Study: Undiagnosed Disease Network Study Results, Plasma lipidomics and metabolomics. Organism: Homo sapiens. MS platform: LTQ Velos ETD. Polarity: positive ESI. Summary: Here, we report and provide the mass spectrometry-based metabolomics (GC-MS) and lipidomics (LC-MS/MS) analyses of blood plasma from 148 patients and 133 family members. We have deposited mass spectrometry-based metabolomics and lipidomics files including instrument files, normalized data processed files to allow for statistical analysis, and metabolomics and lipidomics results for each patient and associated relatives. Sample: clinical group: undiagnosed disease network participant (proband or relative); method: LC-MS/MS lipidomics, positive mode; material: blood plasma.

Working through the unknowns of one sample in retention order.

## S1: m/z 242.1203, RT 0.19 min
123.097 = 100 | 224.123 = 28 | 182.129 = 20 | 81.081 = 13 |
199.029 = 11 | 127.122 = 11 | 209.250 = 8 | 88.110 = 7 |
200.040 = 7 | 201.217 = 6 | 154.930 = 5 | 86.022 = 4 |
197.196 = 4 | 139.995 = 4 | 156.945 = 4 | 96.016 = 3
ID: Ion formula probably C12H20NO2S+. A better scan would help confirm this. Some main peaks are unassigned, so the spectrum may be mixed.

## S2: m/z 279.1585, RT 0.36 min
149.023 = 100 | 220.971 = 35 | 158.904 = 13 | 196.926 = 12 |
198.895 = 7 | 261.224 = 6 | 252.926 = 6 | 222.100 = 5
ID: Ion C16H23O4+, likely [M+H]+ of C16H22O4; structure open.
Fragment ions: m/z 149.023 C8H5O3+
Chance of each structure for C16H22O4 [M+H]+: Dibutyl phthalate, CCCCOC(=O)c1ccccc1C(=O)OCCCC (0.30) | Diisobutyl phthalate, CC(C)COC(=O)c1ccccc1C(=O)OCC(C)C (0.11) | MEHP, CCCCC(CC)COC(=O)c1ccccc1C(=O)O (0.08) | Octyl hydrogen phthalate, CCCCCCCCOC(=O)c1ccccc1C(=O)O (0.05) | not listed (0.46)

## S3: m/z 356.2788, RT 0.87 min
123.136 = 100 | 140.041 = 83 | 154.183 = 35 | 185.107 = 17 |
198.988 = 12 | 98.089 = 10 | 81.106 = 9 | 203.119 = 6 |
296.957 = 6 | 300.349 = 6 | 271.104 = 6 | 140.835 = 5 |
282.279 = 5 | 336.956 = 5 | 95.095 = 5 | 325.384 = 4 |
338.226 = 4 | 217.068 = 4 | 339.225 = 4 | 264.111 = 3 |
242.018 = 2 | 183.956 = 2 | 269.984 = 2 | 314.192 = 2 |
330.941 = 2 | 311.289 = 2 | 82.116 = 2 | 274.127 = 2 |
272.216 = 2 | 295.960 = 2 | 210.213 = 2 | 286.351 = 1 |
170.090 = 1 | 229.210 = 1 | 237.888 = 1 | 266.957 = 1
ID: Ion formula probably C20H38NO4+. A better scan would help confirm this. Some main peaks are unassigned, so the spectrum may be mixed.

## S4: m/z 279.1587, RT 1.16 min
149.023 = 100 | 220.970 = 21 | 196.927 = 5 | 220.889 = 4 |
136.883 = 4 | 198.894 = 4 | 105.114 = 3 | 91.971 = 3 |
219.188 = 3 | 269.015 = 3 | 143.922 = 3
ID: Ion C16H23O4+, likely [M+H]+ of C16H22O4; structure open. Likely class: Benzene and substituted derivatives.
Fragment ions: m/z 149.023 C8H5O3+
Chance of each structure for C16H22O4 [M+H]+: Dibutyl phthalate, CCCCOC(=O)c1ccccc1C(=O)OCCCC (0.30) | Diisobutyl phthalate, CC(C)COC(=O)c1ccccc1C(=O)OCC(C)C (0.11) | MEHP, CCCCC(CC)COC(=O)c1ccccc1C(=O)O (0.08) | Octyl hydrogen phthalate, CCCCCCCCOC(=O)c1ccccc1C(=O)O (0.05) | not listed (0.46)

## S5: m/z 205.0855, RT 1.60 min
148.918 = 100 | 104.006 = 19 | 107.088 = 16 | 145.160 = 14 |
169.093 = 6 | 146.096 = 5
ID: Reads as inorganic or metal-containing ion. A better scan would help confirm this.

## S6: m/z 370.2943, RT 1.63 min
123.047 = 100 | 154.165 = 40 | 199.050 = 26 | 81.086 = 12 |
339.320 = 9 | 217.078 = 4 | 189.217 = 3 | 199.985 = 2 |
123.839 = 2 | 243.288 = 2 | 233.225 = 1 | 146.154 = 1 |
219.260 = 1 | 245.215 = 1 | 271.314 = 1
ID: Ion formula probably C21H40NO4+. A better scan would help confirm this. Some main peaks are unassigned, so the spectrum may be mixed.

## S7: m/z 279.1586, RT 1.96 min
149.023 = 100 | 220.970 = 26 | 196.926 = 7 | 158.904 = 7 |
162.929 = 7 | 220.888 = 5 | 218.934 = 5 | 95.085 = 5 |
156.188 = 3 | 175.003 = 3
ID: Ion C16H23O4+, likely [M+H]+ of C16H22O4; structure open. Likely class: Benzene and substituted derivatives.
Fragment ions: m/z 149.023 C8H5O3+ | m/z 95.085 C7H11+
Chance of each structure for C16H22O4 [M+H]+: Dibutyl phthalate, CCCCOC(=O)c1ccccc1C(=O)OCCCC (0.30) | Diisobutyl phthalate, CC(C)COC(=O)c1ccccc1C(=O)OCC(C)C (0.11) | MEHP, CCCCC(CC)COC(=O)c1ccccc1C(=O)O (0.08) | Octyl hydrogen phthalate, CCCCCCCCOC(=O)c1ccccc1C(=O)O (0.05) | not listed (0.46)

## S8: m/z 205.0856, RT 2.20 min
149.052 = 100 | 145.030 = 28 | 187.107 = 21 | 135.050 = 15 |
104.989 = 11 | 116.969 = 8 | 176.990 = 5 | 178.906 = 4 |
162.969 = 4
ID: Ion formula probably C12H13O3+. A better scan would help confirm this. Some main peaks are unassigned, so the spectrum may be mixed.

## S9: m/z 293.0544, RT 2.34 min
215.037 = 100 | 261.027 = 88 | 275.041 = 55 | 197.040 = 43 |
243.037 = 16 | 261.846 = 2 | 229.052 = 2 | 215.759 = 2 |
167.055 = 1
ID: Reads as inorganic or metal-containing ion. A better scan would help confirm this.

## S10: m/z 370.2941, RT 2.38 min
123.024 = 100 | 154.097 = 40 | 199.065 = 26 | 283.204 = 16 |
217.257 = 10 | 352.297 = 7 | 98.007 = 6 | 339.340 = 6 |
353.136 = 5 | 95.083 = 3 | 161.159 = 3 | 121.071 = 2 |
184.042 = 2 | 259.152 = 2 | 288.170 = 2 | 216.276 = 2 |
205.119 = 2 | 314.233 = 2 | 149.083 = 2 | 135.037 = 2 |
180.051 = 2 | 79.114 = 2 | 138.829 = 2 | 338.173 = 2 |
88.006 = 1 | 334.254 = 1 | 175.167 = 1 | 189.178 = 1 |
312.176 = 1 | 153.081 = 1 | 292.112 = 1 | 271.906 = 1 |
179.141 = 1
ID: Ion formula probably C21H40NO4+. A better scan would help confirm this.

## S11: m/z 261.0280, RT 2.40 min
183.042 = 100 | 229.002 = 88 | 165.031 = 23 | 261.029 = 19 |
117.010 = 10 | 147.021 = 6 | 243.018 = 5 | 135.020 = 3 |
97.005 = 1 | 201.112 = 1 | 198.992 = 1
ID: Reads as metal adduct ion.

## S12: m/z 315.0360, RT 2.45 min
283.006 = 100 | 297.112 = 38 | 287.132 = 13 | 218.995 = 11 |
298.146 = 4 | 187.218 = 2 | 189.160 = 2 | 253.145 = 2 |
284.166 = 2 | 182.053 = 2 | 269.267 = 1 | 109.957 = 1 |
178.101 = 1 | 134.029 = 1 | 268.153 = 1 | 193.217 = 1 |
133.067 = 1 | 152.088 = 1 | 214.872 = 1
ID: Reads as inorganic or metal-containing ion. A better scan would help confirm this.

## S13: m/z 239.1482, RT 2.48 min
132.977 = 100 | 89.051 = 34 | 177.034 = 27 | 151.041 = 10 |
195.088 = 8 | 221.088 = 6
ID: Ion formula C10H23O6+; adduct and structure open. A better scan would help confirm this. Some main peaks are unassigned, so the spectrum may be mixed.

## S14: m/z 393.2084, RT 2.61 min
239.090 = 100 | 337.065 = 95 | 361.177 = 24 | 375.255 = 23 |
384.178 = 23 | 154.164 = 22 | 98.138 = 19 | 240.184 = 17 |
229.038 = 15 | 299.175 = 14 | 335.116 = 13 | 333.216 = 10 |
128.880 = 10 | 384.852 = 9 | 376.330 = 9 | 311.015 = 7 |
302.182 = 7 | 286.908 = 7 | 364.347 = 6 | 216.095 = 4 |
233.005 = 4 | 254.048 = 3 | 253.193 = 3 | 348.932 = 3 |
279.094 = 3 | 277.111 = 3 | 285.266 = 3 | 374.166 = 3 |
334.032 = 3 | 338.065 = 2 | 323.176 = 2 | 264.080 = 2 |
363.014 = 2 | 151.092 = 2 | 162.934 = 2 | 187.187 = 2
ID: Ion formula probably C16H34NaO9+. Another ion of the same compound would help confirm this.

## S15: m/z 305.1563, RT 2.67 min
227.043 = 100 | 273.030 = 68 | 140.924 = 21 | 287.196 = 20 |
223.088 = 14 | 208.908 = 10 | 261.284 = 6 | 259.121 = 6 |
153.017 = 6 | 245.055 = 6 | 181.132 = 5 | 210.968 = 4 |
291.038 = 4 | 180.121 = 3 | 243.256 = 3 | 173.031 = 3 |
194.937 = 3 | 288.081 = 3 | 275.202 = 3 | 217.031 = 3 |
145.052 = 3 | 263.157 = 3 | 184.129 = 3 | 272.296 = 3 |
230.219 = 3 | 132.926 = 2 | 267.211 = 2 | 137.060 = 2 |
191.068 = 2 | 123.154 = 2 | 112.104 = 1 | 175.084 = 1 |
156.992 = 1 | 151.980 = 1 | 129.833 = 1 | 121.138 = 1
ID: Ion formula probably C12H26NaO7+. Another ion of the same compound would help confirm this. Some main peaks are unassigned, so the spectrum may be mixed.

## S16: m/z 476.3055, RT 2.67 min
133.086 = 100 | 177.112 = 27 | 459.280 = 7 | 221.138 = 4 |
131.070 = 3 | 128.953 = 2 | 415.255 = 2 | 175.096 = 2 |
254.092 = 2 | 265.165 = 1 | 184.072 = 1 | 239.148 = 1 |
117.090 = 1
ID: [M+NH4]+ of C20H42O11, probably decaethylene glycol, OCCOCCOCCOCCOCCOCCOCCOCCOCCOCCO. Likely class: Organooxygen compounds.
Fragment ions: m/z 459.280 C20H43O11+ (loss of NH3) | m/z 177.112 C8H17O4+ (piece *CCOCCOCCOCCO) | m/z 133.086 C6H13O3+ (piece *CCOCCOCCO)
Chance of each structure for C20H42O11 [M+NH4]+: decaethylene glycol, OCCOCCOCCOCCOCCOCCOCCOCCOCCOCCO (0.86) | not listed (0.14)
